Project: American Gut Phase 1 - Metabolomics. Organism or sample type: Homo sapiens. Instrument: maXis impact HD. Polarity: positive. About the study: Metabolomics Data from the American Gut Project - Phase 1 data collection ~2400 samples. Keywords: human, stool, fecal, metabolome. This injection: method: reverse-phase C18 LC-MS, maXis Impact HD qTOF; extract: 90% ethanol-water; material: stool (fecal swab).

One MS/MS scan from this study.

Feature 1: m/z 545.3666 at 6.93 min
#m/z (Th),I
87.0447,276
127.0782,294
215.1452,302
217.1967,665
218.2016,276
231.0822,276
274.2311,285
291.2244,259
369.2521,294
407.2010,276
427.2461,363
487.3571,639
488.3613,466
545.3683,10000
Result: Best ion formula, uncertain: C27H54NaO9+. This ion alone may not settle the call.
